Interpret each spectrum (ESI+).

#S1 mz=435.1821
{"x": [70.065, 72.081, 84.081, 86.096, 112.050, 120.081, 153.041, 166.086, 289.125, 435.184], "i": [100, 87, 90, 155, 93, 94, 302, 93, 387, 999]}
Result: Precursor loses C6H10O4 to 289.125. Fragments with one fitting formula: 120.081 C8H10N+, 86.096 C5H12N+, 84.081 C5H10N+, 72.081 C4H10N+, 70.065 C4H8N+. Often a marker: 120.081 (phenylalanine immonium), 86.096 (leucine or isoleucine immonium), 84.081 (lysine or pipecolate immonium); isomers are possible. Elutes at 0.6 min.

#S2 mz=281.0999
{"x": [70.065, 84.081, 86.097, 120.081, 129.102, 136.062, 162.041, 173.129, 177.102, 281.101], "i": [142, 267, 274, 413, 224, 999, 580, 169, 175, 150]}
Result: [M+H]+ of C10H12N6O4, probably 3-hydroxy-2-(7H-purin-6-ylcarbamoylamino)butanoic acid, CC(O)C(NC(=O)Nc1ncnc2nc[nH]c12)C(=O)O. Elutes at 1.0 min.
Peak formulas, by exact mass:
- 70.065 C4H8N+
- 84.081 C5H10N+ loss of C5H3N5O4
- 136.062 C5H6N5+ protonated adenine
- 162.041 C6H4N5O+ from *C(=O)Nc1ncnc2nc[nH]c12
- 281.101 C10H13N6O4+ precursor
Structure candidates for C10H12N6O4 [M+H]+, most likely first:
- 3-hydroxy-2-(7H-purin-6-ylcarbamoylamino)butanoic acid, CC(O)C(NC(=O)Nc1ncnc2nc[nH]c12)C(=O)O 73%
- something else 27%

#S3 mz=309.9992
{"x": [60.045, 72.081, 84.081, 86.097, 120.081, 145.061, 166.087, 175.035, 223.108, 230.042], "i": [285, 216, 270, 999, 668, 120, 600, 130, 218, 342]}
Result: The ion is C10H9NNaO7S+. Another ion of the same compound would help confirm this. Some main peaks are unassigned, so the spectrum may be mixed. Elutes at 1.2 min.

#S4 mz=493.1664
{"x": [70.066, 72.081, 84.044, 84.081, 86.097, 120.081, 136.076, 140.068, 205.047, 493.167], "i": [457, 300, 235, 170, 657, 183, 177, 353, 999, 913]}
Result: Fragments with one fitting formula: 120.081 C8H10N+, 86.097 C5H12N+, 84.081 C5H10N+, 84.044 C4H6NO+, 72.081 C4H10N+, 70.066 C4H8N+. Often a marker: 120.081 (phenylalanine immonium), 86.097 (leucine or isoleucine immonium), 84.081 (lysine or pipecolate immonium); isomers are possible. Elutes at 1.7 min.

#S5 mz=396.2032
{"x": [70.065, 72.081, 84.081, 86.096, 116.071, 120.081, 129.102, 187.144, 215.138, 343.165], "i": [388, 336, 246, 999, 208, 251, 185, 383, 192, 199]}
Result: Fragments with one fitting formula: 120.081 C8H10N+, 116.071 C5H10NO2+, 86.096 C5H12N+, 84.081 C5H10N+, 72.081 C4H10N+, 70.065 C4H8N+. Often a marker: 120.081 (phenylalanine immonium), 86.096 (leucine or isoleucine immonium), 84.081 (lysine or pipecolate immonium); isomers are possible. Elutes at 1.8 min.

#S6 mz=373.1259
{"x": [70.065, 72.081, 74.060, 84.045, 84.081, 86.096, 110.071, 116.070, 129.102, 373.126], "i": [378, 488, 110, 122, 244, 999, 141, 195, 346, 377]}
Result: Fragments with one fitting formula: 116.070 C5H10NO2+, 86.096 C5H12N+, 84.081 C5H10N+, 84.045 C4H6NO+, 74.060 C3H8NO+, 72.081 C4H10N+, 70.065 C4H8N+. Often a marker: 86.096 (leucine or isoleucine immonium), 84.081 (lysine or pipecolate immonium), 70.065 (proline immonium); isomers are possible. Elutes at 1.8 min.

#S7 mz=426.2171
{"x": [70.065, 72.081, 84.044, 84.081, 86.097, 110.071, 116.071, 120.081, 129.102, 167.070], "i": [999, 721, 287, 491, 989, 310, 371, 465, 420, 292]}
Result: Fragments with one fitting formula: 120.081 C8H10N+, 116.071 C5H10NO2+, 86.097 C5H12N+, 84.081 C5H10N+, 84.044 C4H6NO+, 72.081 C4H10N+, 70.065 C4H8N+. Often a marker: 120.081 (phenylalanine immonium), 86.097 (leucine or isoleucine immonium), 84.081 (lysine or pipecolate immonium); isomers are possible. Elutes at 1.8 min.

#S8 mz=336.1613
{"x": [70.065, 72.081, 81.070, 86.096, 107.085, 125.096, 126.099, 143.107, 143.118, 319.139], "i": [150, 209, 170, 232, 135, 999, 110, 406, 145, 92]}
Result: Fragments with one fitting formula: 107.085 C8H11+, 86.096 C5H12N+, 81.070 C6H9+, 72.081 C4H10N+, 70.065 C4H8N+. Often a marker: 86.096 (leucine or isoleucine immonium), 70.065 (proline immonium); isomers are possible. Elutes at 2.1 min.

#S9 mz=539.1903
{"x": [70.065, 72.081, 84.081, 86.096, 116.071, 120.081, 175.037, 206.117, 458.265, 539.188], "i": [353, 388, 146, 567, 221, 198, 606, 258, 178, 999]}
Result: Fragments with one fitting formula: 120.081 C8H10N+, 116.071 C5H10NO2+, 86.096 C5H12N+, 84.081 C5H10N+, 72.081 C4H10N+, 70.065 C4H8N+. Often a marker: 120.081 (phenylalanine immonium), 86.096 (leucine or isoleucine immonium), 84.081 (lysine or pipecolate immonium); isomers are possible. Elutes at 2.2 min.

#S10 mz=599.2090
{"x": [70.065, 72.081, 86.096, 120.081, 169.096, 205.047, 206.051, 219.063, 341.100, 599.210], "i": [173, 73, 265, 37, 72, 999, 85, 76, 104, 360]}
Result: Fragments with one fitting formula: 86.096 C5H12N+, 72.081 C4H10N+, 70.065 C4H8N+. Often a marker: 86.096 (leucine or isoleucine immonium), 70.065 (proline immonium); isomers are possible. Elutes at 2.4 min.

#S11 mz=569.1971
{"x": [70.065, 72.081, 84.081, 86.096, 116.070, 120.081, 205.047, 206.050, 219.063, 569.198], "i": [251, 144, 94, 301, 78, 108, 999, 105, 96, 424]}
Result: Fragments with one fitting formula: 120.081 C8H10N+, 116.070 C5H10NO2+, 86.096 C5H12N+, 84.081 C5H10N+, 72.081 C4H10N+, 70.065 C4H8N+. Often a marker: 86.096 (leucine or isoleucine immonium), 70.065 (proline immonium); isomers are possible. Elutes at 2.4 min.

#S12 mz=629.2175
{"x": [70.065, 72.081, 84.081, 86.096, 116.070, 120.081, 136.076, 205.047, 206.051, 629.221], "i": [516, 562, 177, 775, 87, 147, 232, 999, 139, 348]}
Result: Fragments with one fitting formula: 120.081 C8H10N+, 116.070 C5H10NO2+, 86.096 C5H12N+, 84.081 C5H10N+, 72.081 C4H10N+, 70.065 C4H8N+. Often a marker: 86.096 (leucine or isoleucine immonium), 84.081 (lysine or pipecolate immonium), 70.065 (proline immonium); isomers are possible. Elutes at 2.4 min.

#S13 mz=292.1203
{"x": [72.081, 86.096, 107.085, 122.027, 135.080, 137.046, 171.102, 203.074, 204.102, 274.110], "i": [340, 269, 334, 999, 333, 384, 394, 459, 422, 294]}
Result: Precursor loses H2O to 274.110. Tentative formulas, best first: C12H22NO5S+ (score 0.70, explains 81%). If right, neutral C12H21NO5S, [M+H]+. If C12H22NO5S+: fragment formulas: 274.110 C12H20NO4S+, 204.102 C12H14NO2+, 203.074 C9H15O3S+, 171.102 C9H15O3+, 135.080 C9H11O+, 122.027 C3H8NO2S+, 107.085 C8H11+, 86.096 C5H12N+, 72.081 C4H10N+. Elutes at 2.4 min.

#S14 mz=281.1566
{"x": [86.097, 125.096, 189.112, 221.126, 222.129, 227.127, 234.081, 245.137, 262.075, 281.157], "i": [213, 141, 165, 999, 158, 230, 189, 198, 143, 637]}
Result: Precursor loses 2 H2O to 245.137. Fragments with one fitting formula: 86.097 C5H12N+. Often a marker: 86.097 (leucine or isoleucine immonium); isomers are possible. Elutes at 2.6 min.

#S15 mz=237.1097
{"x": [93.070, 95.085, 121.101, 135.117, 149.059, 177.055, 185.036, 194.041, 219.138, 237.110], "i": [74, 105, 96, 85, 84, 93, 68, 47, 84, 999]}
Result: Fragments with one fitting formula: 135.117 C10H15+, 121.101 C9H13+, 95.085 C7H11+, 93.070 C7H9+. Elutes at 2.8 min.

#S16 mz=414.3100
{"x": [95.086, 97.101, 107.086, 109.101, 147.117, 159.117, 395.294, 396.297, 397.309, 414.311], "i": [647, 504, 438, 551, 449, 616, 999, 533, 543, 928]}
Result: Ion formula probably C27H41O3+. What was isolated is the M+1 isotope of that ion. Elutes at 4.4 min.

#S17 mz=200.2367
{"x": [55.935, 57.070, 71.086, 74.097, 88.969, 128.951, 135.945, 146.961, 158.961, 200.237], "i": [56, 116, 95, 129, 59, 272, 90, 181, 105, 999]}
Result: Ion formula probably C13H30N+. Elutes at 4.7 min.

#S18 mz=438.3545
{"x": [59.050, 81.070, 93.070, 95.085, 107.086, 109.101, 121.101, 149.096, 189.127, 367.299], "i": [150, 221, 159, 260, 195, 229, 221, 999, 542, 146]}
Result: Fragments with one fitting formula: 121.101 C9H13+, 109.101 C8H13+, 107.086 C8H11+, 95.085 C7H11+, 93.070 C7H9+, 81.070 C6H9+, 59.050 C3H7O+. Tentative formulas, best first: C26H48NO4+ (score 0.44, explains 100%). Elutes at 5.0 min.

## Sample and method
Source: Mus musculus
Mass spectrometer: Q Exactive
Method: C18 UHPLC, Q Exactive, positive mode
Strain: C57BL/6N
Material: feces
Study: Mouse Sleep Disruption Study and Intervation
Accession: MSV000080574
